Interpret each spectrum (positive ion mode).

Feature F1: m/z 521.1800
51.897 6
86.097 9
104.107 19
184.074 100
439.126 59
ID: Low-mass fragments fit 104.107 C5H14NO+, 86.097 C5H12N+. It comes off at 8.9 min.

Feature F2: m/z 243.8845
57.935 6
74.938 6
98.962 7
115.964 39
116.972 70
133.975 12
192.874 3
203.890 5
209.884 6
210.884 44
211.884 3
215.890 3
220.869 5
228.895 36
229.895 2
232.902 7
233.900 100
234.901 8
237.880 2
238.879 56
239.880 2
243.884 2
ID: Reads as inorganic or metal-containing ion. (p = 0.80). It comes off at 9.0 min.

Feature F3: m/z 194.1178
58.066 23 C3H8N+
105.084 1
107.049 2
124.087 2
125.071 2
134.070 2
135.044 71 C8H7O2+ loss of C3H9N
135.092 2
136.087 3
137.029 2
151.098 2
152.083 3
152.118 2
176.081 3
194.117 100 C11H16NO2+ precursor
ID: Tentatively (4-carboxyphenyl)methyl-trimethylazanium, C[N+](C)(C)Cc1ccc(C(=O)O)cc1 (C11H16NO2, [M]+). (p = 0.56). It comes off at 9.0 min.
Possible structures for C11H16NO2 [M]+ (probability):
  (4-carboxyphenyl)methyl-trimethylazanium, C[N+](C)(C)Cc1ccc(C(=O)O)cc1 (56%)
  (3-carboxyphenyl)methyl-trimethylazanium, C[N+](C)(C)Cc1cccc(C(=O)O)c1 (6%)
  none of these (38%)

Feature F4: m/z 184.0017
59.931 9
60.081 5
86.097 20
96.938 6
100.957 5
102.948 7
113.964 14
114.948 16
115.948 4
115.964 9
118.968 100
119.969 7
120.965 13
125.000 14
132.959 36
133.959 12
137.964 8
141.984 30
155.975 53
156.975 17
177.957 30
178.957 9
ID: Reads as inorganic or metal-containing ion. (p = 0.80). It comes off at 9.0 min.

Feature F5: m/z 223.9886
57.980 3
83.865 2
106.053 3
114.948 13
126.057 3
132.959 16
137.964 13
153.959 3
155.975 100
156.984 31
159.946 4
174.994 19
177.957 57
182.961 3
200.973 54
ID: Reads as inorganic or metal-containing ion. (p = 0.80). It comes off at 9.0 min.

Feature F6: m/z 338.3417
55.055 20 C4H7+
57.070 54 C4H9+
69.070 64 C5H9+
71.086 38 C5H11+
81.070 46 C6H9+
83.086 76 C6H11+
85.101 20 C6H13+
95.086 44 C7H11+
97.101 73 C7H13+
100.076 22 C5H10NO+
109.101 30 C8H13+
111.081 18 C7H11O+
111.117 35 C8H15+
114.092 25 C6H12NO+
121.101 28 C9H13+
123.117 19 C9H15+
128.107 18 C7H14NO+
135.117 36 C10H15+
149.133 29 C11H17+
303.305 36 C22H39+ loss of H2O + NH3
321.316 39 C22H41O+ loss of NH3
338.342 100 C22H44NO+ precursor
ID: Likely formula C22H43NO ([M+H]+, ion C22H44NO+). Likely class: Fatty Acyls. (p = 0.95). It comes off at 9.1 min.

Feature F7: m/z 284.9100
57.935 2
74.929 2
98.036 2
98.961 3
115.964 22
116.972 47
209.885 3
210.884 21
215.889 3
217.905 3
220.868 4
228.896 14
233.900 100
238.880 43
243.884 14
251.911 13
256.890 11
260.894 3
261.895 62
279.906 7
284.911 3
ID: Reads as inorganic or metal-containing ion. (p = 0.80). It comes off at 9.1 min.

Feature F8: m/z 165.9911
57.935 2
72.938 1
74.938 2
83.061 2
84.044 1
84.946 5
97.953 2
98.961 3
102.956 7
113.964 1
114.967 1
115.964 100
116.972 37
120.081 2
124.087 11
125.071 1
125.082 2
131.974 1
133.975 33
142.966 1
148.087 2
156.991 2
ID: Reads as inorganic or metal-containing ion. (p = 0.80). It comes off at 9.2 min.

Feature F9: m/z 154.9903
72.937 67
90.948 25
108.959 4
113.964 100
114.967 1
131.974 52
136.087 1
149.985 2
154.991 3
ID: Reads as inorganic or metal-containing ion. (p = 0.80). It comes off at 9.3 min.

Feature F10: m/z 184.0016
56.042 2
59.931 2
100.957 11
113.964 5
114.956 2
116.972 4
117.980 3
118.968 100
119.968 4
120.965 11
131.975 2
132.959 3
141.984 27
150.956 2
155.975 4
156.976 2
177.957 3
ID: Reads as inorganic or metal-containing ion. (p = 0.80). It comes off at 9.5 min.

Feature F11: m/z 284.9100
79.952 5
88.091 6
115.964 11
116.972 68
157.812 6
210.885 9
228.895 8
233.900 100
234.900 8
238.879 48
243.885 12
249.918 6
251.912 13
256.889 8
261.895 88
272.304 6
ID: Reads as inorganic or metal-containing ion. (p = 0.80). It comes off at 9.6 min.

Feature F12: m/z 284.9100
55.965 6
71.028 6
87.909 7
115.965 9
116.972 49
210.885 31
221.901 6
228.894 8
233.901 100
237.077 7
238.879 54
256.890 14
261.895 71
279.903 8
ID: Reads as inorganic or metal-containing ion. (p = 0.80). It comes off at 10.1 min.

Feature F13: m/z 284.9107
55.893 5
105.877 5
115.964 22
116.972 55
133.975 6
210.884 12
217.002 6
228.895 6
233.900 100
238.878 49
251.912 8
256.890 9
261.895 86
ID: Reads as inorganic or metal-containing ion. (p = 0.80). It comes off at 10.6 min.

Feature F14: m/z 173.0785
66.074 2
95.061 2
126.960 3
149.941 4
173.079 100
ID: Reads as inorganic or metal-containing ion. This scan alone may not settle the call. (p = 0.78). It comes off at 11.7 min.

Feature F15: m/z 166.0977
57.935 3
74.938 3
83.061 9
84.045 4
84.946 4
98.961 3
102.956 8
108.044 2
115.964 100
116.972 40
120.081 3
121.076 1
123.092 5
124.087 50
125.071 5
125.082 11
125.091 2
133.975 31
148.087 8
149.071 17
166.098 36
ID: The ion is C8H12N3O+. This scan alone may not settle the call. Much of the strong signal is not assigned to this ion. It comes off at 11.7 min.

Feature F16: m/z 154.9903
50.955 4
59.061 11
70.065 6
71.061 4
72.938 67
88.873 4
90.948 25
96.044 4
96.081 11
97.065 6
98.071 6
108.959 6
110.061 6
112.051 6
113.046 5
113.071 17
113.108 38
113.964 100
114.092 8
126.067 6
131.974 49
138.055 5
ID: Reads as inorganic or metal-containing ion. (p = 0.80). It comes off at 11.7 min.

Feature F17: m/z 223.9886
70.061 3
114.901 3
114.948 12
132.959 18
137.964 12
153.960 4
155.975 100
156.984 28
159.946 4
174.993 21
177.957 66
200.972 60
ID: Reads as inorganic or metal-containing ion. (p = 0.80). It comes off at 11.7 min.

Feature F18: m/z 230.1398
58.066 2 C3H8N+
91.913 2
107.060 2 C6H7N2+
147.092 2 C9H11N2+ loss of C3H5N3
148.087 23 C8H10N3+ loss of C4H6N2
148.978 3
149.071 14
149.082 5 C7H9N4+ loss of C5H7N
171.993 3
172.088 6 C10H10N3+ loss of C2H6N2
188.119 3 C11H14N3+ loss of CH2N2
189.114 15 C10H13N4+ loss of C2H3N
190.097 6
202.859 2
207.002 3
211.127 15
212.129 3
213.113 3
230.140 100 C12H16N5+ precursor
ID: Tentative composition C12H16N5+. (p = 0.56). It comes off at 11.8 min.

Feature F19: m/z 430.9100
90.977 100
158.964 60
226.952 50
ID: Reads as inorganic or metal-containing ion. (p = 0.80). It comes off at 11.8 min.

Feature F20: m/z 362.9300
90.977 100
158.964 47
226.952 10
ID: Reads as salt cluster ion (C2H9O10SNa6+). (p = 0.97). It comes off at 11.8 min.

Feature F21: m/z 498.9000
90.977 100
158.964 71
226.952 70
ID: Reads as salt cluster ion (C7H3O10F6Na6+). (p = 0.96). It comes off at 11.8 min.

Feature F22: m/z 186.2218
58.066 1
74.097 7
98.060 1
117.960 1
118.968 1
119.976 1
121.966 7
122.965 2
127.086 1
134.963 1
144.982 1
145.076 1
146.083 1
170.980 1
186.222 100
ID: Tentatively ethyl-dimethyl-octylazanium, CCCCCCCC[N+](C)(C)CC (C12H28N, [M]+). It comes off at 11.8 min.

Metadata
Organism: Mus musculus
MS platform: Q Exactive
Method: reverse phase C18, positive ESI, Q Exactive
Material: duodenum
Extract: methanol-water (1:1)
Data set: ABX 3D Mouse Plates 1-16
